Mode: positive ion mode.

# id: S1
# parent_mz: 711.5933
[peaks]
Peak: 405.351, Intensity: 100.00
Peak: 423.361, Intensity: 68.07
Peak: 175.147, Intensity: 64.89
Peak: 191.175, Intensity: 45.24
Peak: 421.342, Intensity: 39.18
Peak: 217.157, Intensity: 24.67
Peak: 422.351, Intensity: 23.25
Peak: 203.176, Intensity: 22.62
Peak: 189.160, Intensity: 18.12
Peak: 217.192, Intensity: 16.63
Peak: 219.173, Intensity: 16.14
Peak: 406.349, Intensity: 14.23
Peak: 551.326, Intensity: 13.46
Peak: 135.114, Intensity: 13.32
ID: Composition C46H79O5+; not identified further. A better scan would help confirm this. RT 612 s.

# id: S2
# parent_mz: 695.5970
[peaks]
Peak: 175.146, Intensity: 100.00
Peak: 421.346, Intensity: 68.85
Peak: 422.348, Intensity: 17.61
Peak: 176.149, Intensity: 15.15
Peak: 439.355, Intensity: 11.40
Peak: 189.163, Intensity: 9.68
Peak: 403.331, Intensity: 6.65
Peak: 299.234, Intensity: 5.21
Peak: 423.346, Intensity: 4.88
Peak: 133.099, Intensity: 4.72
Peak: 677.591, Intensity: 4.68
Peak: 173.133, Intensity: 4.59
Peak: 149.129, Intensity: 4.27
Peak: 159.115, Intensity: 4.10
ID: Composition C46H79O4+; not identified further. A better scan would help confirm this. Some main peaks are unassigned, so the spectrum may be mixed. RT 614 s.

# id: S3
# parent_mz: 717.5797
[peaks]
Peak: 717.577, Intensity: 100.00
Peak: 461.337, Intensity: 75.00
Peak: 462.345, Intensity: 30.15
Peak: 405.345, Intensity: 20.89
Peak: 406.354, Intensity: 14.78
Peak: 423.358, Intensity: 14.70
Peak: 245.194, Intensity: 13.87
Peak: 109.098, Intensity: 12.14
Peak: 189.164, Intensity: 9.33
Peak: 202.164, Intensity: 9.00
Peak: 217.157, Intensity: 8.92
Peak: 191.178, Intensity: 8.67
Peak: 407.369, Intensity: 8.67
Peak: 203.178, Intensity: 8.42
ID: Tentative composition C46H78NaO4+. This ion alone may not settle the call. (p = 0.84). RT 615 s.
Annotated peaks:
  717.577 precursor
  462.345 C30H47NaO2+•
  461.337 C30H46NaO2+
  423.358 C28H48NaO+
  217.157 C13H22NaO+
  203.178 C15H23+
  189.164 C14H21+

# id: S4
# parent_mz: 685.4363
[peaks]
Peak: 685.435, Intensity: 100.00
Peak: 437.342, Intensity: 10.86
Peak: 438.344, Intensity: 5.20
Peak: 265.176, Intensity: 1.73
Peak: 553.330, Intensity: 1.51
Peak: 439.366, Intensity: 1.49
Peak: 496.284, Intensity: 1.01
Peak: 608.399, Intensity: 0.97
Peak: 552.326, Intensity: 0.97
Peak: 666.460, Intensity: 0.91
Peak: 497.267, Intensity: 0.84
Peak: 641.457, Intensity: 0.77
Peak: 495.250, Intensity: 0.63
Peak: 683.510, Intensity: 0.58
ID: Tentative composition C42H63NaO4P+. This ion alone may not settle the call. RT 617 s.

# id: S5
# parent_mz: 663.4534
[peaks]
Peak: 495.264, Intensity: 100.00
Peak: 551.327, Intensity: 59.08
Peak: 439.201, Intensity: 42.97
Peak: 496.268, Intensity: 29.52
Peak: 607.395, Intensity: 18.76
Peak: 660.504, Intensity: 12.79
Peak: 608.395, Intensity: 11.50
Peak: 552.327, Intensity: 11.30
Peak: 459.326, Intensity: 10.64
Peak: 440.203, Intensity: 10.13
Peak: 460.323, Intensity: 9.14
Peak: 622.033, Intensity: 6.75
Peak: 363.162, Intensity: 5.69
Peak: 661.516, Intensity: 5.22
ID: Likely Tris(2,4-di-tert-butylphenyl)phosphate, CC(C)(C)c1ccc(OP(=O)(Oc2ccc(C(C)(C)C)cc2C(C)(C)C)Oc2ccc(C(C)(C)C)cc2C(C)(C)C)c(C(C)(C)C)c1 (C42H63O4P, [M+H]+). (p = 0.80). RT 618 s.
Annotated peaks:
  608.395 C38H57O4P+•
  551.327 C34H48O4P+
  495.264 C30H40O4P+
  439.201 C26H32O4P+
Possible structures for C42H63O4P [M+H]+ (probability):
  Tris(2,4-di-tert-butylphenyl)phosphate, CC(C)(C)c1ccc(OP(=O)(Oc2ccc(C(C)(C)C)cc2C(C)(C)C)Oc2ccc(C(C)(C)C)cc2C(C)(C)C)c(C(C)(C)C)c1: 0.80
  something else: 0.20

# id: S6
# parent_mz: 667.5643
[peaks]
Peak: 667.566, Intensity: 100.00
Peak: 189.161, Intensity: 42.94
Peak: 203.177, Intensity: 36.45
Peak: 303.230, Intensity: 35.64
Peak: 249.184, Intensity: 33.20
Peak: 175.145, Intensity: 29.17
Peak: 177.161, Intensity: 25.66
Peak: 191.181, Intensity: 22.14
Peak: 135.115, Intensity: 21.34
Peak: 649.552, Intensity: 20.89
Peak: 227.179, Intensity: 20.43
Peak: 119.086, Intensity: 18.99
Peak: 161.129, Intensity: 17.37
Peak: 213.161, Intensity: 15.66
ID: Tentative composition C44H75O4+. A better scan would help confirm this. Some main peaks are unassigned, so the spectrum may be mixed. RT 623 s.

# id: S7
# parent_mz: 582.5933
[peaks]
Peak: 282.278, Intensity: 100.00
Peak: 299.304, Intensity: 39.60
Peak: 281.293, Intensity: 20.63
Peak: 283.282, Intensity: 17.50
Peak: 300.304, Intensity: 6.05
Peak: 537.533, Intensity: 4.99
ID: [M+NH4]+ of C36H72N2O2; probably N-[2-(hexadecanoylamino)ethyl]octadecanamide, CCCCCCCCCCCCCCCCCC(=O)NCCNC(=O)CCCCCCCCCCCCCCC or a near isomer. (p = 0.71). RT 624 s.
Annotated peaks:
  537.533 C34H69N2O2+ (C2H7N lost)
  299.304 C18H39N2O+
  282.278 C18H36NO+
  281.293 C18H37N2+
Possible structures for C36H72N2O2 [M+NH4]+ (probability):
  N-[2-(hexadecanoylamino)ethyl]octadecanamide, CCCCCCCCCCCCCCCCCC(=O)NCCNC(=O)CCCCCCCCCCCCCCC: 0.71
  something else: 0.29

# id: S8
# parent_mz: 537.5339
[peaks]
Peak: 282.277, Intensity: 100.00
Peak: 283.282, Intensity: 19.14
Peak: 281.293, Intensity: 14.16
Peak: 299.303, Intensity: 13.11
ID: Composition C34H69N2O2+; not identified further. A better scan would help confirm this. RT 625 s.

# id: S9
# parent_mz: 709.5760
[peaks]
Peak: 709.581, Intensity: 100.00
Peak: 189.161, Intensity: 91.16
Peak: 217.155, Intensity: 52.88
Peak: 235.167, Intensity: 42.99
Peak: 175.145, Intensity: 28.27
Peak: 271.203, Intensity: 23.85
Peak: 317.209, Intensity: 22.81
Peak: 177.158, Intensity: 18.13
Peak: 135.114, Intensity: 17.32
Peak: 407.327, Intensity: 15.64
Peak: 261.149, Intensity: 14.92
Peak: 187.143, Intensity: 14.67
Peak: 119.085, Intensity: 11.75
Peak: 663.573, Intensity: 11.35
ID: Losses from the precursor: CH2O2 to 663.573. By mass alone: 119.085 C9H11+. RT 628 s.

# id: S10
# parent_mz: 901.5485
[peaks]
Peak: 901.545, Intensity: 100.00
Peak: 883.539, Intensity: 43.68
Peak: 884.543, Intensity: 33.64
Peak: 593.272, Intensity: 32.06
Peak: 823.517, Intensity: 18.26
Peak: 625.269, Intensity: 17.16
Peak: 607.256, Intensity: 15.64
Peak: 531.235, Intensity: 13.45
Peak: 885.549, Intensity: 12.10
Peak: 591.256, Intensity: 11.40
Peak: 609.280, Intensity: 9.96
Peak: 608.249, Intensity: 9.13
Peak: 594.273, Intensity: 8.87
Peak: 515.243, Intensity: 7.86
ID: Tentative composition C55H73N4O7+. A better scan would help confirm this. (p = 0.69). RT 639 s.
Annotated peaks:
  901.545 precursor
  884.543 C55H72N4O6+•
  883.539 C55H71N4O6+ (H2O lost)
  823.517 C53H67N4O4+ (C2H6O3 lost)
  609.280 C36H39N3O6+•
  608.249 C36H36N2O7+•
  607.256 C35H35N4O6+
  593.272 C35H37N4O5+
  531.235 C32H35O7+

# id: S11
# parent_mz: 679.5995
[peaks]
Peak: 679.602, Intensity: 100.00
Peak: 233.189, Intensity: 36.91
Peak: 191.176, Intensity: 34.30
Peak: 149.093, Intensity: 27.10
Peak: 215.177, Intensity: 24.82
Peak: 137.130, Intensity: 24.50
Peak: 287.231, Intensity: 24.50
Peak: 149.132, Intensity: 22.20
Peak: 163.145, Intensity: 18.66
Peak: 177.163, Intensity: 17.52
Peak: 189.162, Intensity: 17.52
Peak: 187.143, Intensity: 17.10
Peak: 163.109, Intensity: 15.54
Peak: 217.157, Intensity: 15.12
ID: Tentative composition C46H79O3+. A better scan would help confirm this. Some main peaks are unassigned, so the spectrum may be mixed. RT 639 s.

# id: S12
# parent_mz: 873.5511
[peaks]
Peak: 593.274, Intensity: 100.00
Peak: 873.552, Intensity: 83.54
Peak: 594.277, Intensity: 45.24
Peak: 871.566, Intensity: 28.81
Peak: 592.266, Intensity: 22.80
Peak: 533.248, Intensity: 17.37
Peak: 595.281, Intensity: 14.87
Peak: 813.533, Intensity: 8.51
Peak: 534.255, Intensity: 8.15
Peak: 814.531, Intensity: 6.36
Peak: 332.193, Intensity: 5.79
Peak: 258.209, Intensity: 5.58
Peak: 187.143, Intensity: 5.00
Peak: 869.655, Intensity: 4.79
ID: Likely siloxane background ion. A better scan would help confirm this. (p = 0.93). RT 643 s.

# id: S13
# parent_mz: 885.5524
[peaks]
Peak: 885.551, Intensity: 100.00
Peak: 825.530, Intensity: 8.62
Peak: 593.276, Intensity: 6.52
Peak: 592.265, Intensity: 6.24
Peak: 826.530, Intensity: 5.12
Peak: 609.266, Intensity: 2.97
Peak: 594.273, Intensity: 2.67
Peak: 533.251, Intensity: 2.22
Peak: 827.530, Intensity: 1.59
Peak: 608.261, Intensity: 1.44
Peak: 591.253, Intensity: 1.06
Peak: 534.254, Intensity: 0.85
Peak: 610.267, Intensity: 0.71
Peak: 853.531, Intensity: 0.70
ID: Tentative composition C55H73N4O6+. A better scan would help confirm this. (p = 0.82). RT 650 s.
Annotated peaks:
  885.551 precursor
  826.530 C54H70N2O5+•
  825.530 C53H69N4O4+ (C2H4O2 lost)
  608.261 C35H36N4O6+•
  593.276 C35H37N4O5+
  592.265 C35H36N4O5+•
  533.251 C30H35N3O6+•

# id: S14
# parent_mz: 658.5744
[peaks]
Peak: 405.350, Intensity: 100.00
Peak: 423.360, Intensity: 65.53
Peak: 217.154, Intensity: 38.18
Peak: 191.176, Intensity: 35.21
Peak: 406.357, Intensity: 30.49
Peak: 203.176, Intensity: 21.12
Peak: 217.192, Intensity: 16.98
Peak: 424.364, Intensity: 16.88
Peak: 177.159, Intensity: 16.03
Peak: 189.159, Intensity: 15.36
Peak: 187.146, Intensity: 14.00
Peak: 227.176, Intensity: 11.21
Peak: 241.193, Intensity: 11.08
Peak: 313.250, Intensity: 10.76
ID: Tentative composition C42H76NO4+. A better scan would help confirm this. Some main peaks are unassigned, so the spectrum may be mixed. RT 650 s.

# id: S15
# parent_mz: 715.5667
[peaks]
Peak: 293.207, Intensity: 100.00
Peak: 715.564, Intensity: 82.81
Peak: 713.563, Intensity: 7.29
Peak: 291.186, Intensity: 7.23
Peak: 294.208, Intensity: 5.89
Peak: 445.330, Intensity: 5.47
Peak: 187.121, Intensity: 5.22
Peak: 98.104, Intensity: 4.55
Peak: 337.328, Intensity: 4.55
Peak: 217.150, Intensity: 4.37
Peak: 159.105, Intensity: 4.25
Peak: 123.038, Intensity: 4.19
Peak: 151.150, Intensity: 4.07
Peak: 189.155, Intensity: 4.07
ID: Tentative composition C46H76NaO4+. A better scan would help confirm this. (p = 0.70). RT 654 s.
Annotated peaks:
  715.564 precursor
  293.207 C16H30NaO3+

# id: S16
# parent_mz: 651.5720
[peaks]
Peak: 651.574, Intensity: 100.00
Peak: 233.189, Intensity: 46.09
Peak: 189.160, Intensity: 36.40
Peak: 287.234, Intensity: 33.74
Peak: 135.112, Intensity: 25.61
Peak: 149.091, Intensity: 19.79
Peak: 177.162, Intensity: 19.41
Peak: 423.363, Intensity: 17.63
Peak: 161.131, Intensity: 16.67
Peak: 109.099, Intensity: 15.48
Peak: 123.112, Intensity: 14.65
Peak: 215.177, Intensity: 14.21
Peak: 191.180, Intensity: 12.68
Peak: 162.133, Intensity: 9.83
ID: By mass alone: 135.112 C5H15N2O2+. RT 658 s.

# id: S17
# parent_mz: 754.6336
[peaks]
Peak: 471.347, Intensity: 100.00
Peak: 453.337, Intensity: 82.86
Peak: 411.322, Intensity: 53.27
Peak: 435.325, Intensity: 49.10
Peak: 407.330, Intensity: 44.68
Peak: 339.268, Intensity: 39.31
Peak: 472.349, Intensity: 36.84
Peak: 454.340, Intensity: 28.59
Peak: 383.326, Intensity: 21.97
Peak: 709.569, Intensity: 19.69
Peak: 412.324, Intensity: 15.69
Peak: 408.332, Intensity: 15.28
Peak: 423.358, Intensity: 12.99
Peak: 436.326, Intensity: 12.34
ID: Likely formula C48H80O5 ([M+NH4]+, ion C48H84NO5+). RT 658 s.

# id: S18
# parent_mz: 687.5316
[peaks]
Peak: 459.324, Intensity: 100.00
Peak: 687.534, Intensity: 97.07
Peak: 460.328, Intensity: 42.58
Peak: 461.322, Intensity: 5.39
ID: Likely formula C44H72O4 ([M+Na]+, ion C44H72NaO4+). This ion alone may not settle the call. (p = 0.73). RT 662 s.
Annotated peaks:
  687.534 precursor
  459.324 C30H44NaO2+

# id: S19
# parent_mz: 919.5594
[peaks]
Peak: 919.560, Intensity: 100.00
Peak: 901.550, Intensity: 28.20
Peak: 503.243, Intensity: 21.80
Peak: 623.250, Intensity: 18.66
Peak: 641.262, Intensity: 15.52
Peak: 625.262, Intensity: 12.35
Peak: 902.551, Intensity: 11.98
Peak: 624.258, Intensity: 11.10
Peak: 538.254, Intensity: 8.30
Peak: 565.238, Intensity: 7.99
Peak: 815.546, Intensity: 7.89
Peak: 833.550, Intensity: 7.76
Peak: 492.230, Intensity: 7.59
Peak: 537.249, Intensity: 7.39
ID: Likely formula C55H74N4O8 ([M+H]+, ion C55H75N4O8+). A better scan would help confirm this. (p = 0.73). RT 663 s.
Annotated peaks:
  919.560 precursor
  901.550 C55H73N4O7+ (H2O lost)
  641.262 C35H37N4O8+
  625.262 C35H37N4O7+
  624.258 C37H38NO8+
  623.250 C35H35N4O7+
  538.254 C29H36N3O7+
Possible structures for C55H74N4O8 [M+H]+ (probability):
  C=CC1=C(C)C2=NC1=CC1=NC(=C(CC)C1=CO)C=C1N=C(C(C(=O)O)=C1C)C(C(O)(O)C(C)=O)=C1NC(=C2)C(C)C1CCC(=O)OCC=C(C)CCCC(C)CCCC(C)CCCC(C)C: 0.22
  CCc1c(C=O)c2cc3[nH]c(cc4nc(c5c6nc(cc1[nH]2)C(C)=C6C(=O)C5C(=O)OC)C(CCC(=O)OCC=C(C)CCCC(C)CCCC(C)CCCC(C)C)C4C)c(C)c3C(O)CO (in silico): 0.03
  something else: 0.75

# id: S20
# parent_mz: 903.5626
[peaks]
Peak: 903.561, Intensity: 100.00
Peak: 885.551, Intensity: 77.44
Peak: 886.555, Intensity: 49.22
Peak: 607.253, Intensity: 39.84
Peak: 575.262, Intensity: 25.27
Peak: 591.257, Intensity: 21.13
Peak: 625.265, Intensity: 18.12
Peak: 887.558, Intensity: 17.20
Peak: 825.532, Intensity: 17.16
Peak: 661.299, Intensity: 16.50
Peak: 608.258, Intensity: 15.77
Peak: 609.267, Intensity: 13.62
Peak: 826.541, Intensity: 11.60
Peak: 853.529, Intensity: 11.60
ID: Likely formula C55H74N4O7 ([M+H]+, ion C55H75N4O7+). (p = 0.83). RT 665 s.
Annotated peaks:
  903.561 precursor
  886.555 C55H74N4O6+•
  885.551 C55H73N4O6+ (H2O lost)
  853.529 C54H69N4O5+ (CH6O2 lost)
  825.532 C53H69N4O4+ (C2H6O3 lost)
  661.299 C39H41N4O6+
  625.265 C35H37N4O7+
  609.267 C35H37N4O6+
  607.253 C35H35N4O6+
  591.257 C35H35N4O5+
Possible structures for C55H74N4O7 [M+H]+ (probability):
  C=Cc1c(C)c2cc3nc(c4c5nc(cc6[nH]c(cc1[nH]2)c(C)c6CC)C(C)=C5C(=O)OC4(O)C(=O)OC)C(CCC(=O)OCC=C(C)CCCC(C)CCCC(C)CCCC(C)C)C3C: 0.18
  C=Cc1c(C)c2cc3nc(c4c5[nH]c(cc6nc(cc1[nH]2)C(CO)=C6CC)c(C)c5C(=O)C4(O)C(=O)OC)C(CCC(=O)OCC=C(C)CCCC(C)CCCC(C)CCCC(C)C)C3C (in silico): 0.03
  something else: 0.79

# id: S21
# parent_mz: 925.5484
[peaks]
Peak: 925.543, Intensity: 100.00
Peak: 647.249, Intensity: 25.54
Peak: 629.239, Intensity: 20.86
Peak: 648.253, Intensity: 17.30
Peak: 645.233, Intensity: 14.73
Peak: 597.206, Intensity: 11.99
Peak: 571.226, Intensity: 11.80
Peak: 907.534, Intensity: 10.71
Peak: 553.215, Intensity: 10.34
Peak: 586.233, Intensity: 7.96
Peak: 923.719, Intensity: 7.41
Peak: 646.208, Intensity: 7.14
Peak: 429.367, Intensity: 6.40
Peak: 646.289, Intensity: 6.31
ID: Likely formula C55H74N4O7 ([M+Na]+, ion C55H74N4NaO7+). This ion alone may not settle the call. (p = 0.74). RT 666 s.
Annotated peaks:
  925.543 precursor
  907.534 C55H72N4NaO6+ (H2O lost)
  648.253 C35H37N4NaO7+•
  645.233 C35H34N4NaO7+
  629.239 C35H34N4NaO6+
  571.226 C30H34N3NaO7+•
  553.215 C30H32N3NaO6+•
  429.367 C24H49N2O4+

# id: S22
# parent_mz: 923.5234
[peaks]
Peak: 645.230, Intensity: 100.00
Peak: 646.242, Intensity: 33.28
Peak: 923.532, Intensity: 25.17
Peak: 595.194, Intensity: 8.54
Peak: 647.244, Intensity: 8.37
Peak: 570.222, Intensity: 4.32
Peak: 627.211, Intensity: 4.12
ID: Likely formula C55H72N4O7 ([M+Na]+, ion C55H72N4NaO7+). A better scan would help confirm this. (p = 0.72). RT 680 s.
Annotated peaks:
  923.532 precursor
  645.230 C35H34N4NaO7+
  627.211 C36H32N2NaO7+
  595.194 C34H28N4NaO5+

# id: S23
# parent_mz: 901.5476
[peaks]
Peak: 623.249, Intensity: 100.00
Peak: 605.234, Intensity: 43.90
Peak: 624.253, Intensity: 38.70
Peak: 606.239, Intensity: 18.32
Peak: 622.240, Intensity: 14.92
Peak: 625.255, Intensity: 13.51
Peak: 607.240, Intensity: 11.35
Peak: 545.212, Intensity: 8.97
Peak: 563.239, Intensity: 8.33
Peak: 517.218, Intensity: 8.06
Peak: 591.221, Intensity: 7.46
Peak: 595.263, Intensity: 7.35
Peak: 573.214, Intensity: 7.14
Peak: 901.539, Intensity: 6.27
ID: Tentatively C=CC1=C(C)C2=NC1=CC1=NC(=C(CC)C1=CO)C=c1[nH]c3c(c1C)C(=O)C(O)(C(=O)OC)C=3C1=NC(=C2)C(C)C1CCC(=O)OCC=C(C)CCCC(C)CCCC(C)CCCC(C)C or a related isomer (C55H72N4O7, [M+H]+). (p = 0.56). RT 681 s.
Annotated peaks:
  901.539 precursor
  623.249 C35H35N4O7+
  622.240 C35H34N4O7+•
  591.221 C34H31N4O6+
  573.214 C34H29N4O5+
Possible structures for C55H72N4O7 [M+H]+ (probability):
  C=CC1=C(C)C2=NC1=CC1=NC(=C(CC)C1=CO)C=c1[nH]c3c(c1C)C(=O)C(O)(C(=O)OC)C=3C1=NC(=C2)C(C)C1CCC(=O)OCC=C(C)CCCC(C)CCCC(C)CCCC(C)C: 0.56
  something else: 0.44

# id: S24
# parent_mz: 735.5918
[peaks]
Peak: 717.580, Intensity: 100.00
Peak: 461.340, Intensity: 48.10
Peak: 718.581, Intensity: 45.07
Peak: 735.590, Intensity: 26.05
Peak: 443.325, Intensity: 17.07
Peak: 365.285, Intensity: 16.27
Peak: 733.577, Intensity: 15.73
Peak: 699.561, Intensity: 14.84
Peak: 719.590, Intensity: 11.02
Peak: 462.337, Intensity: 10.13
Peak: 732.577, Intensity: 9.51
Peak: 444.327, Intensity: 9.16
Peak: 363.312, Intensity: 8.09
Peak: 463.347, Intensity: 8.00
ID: Tentative composition C48H79O5+. (p = 0.90). RT 683 s.
Annotated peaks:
  735.590 precursor
  717.580 C48H77O4+ (H2O lost)
  461.340 C32H45O2+
  365.285 C26H37O+
  363.312 C20H43O5+

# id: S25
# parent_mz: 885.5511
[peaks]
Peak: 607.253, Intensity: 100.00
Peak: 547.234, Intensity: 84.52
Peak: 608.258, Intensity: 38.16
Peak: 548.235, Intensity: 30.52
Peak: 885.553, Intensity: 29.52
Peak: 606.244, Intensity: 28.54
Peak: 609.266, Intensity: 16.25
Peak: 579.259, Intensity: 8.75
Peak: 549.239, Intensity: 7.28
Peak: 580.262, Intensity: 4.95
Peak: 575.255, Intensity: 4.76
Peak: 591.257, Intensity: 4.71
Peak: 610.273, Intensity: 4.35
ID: Likely formula C55H72N4O6 ([M+H]+, ion C55H73N4O6+). Class: Tetrapyrroles and derivatives. (p = 0.90). RT 687 s.
Annotated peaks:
  885.553 precursor
  607.253 C35H35N4O6+
  606.244 C35H34N4O6+•
  591.257 C35H35N4O5+
  579.259 C34H35N4O5+
  575.255 C36H35N2O5+
  547.234 C33H31N4O4+
Possible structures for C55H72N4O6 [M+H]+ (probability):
  C=CC1=C(C)C2=NC1=CC1=NC(=C(CC)C1=CO)C=c1[nH]c3c(c1C)C(=O)C(C(=O)OC)C=3C1=NC(=C2)C(C)C1CCC(=O)OCC=C(C)CCCC(C)CCCC(C)CCCC(C)C: 0.30
  C=CC1=C(C)C2=NC1=CC1=NC(=CC3=NC4=C(C5=NC(=C2)C(C)C5CCC(=O)OCC=C(C)CCCC(C)CCCC(C)CCCC(C)C)C(O)(C(=O)OC)C(=O)C4=C3C)C(CC)=C1C: 0.07
  C=CC1=C2C=C3N=C(C=c4[nH]c5c(c4C)C(=O)C(C(=O)OC)C=5C4=NC(=CC(=N2)C1=CO)C(C)C4CCC(=O)OCC=C(C)CCCC(C)CCCC(C)CCCC(C)C)C(CC)=C3C: 0.04
  something else: 0.59

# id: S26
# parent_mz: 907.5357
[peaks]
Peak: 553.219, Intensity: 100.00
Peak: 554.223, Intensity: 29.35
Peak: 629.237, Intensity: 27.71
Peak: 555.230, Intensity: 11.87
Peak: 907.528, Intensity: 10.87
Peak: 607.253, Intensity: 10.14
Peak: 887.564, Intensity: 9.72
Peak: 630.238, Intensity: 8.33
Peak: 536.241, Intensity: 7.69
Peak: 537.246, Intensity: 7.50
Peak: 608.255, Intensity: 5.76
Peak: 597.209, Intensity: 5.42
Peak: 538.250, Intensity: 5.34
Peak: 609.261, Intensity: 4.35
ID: Tentative composition C55H72N4NaO6+. (p = 0.72). RT 689 s.
Annotated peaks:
  907.528 precursor
  597.209 C34H30N4NaO5+
  555.230 C36H31N2O4+
  553.219 C33H30N4NaO3+
  538.250 C36H32N3O2+
Possible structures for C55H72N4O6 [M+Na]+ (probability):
  Pheophytin-b, C=Cc1c(C)c2cc3nc(c4c5[nH]c(cc6nc(cc1[nH]2)C(C=O)=C6CC)c(C)c5C(=O)C4C(=O)OC)C(CCC(=O)OCC=C(C)CCCC(C)CCCC(C)CCCC(C)C)C3C: 0.23
  C=CC1=C(C)C2=NC1=CC1=NC(=CC3=NC4=C(C5=NC(=C2)C(C)C5CC(O)C(=O)OCC=C(C)CCCC(C)CCCC(C)CCCC(C)C)C(C(=O)OC)C(=O)C4=C3C)C(CC)=C1C: 0.04
  something else: 0.73

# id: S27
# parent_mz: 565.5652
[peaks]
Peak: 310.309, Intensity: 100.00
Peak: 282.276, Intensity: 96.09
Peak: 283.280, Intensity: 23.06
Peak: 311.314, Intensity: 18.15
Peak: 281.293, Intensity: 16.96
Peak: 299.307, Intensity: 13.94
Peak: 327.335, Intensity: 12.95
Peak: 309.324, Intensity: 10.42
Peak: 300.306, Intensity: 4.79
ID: Composition C36H73N2O2+; not identified further. A better scan would help confirm this. RT 689 s.

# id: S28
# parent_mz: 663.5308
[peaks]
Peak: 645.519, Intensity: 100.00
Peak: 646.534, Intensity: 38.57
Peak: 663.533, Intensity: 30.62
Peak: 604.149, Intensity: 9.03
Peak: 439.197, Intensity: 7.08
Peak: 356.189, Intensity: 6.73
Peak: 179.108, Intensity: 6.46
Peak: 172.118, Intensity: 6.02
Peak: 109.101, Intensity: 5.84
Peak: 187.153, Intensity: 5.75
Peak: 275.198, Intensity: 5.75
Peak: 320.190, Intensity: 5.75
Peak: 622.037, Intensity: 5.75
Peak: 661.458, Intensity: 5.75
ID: Likely inorganic or metal-containing ion. A better scan would help confirm this. (p = 0.78). RT 706 s.

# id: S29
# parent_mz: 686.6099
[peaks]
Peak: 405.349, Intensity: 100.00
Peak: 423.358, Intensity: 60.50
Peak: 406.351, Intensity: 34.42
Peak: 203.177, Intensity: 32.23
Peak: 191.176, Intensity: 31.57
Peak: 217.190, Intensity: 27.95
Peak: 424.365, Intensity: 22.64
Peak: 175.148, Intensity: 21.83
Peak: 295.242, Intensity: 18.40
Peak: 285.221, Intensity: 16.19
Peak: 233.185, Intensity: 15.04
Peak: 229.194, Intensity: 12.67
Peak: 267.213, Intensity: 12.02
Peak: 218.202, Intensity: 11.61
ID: Composition C44H80NO4+; not identified further. A better scan would help confirm this. Some main peaks are unassigned, so the spectrum may be mixed. RT 707 s.

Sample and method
Organism: Atta texana
MS platform: maXis
Material: fungus garden
Method: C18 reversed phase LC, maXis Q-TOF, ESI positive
Extract: dichloromethane-methanol (2:1)
Setting: fungus garden layer D
Data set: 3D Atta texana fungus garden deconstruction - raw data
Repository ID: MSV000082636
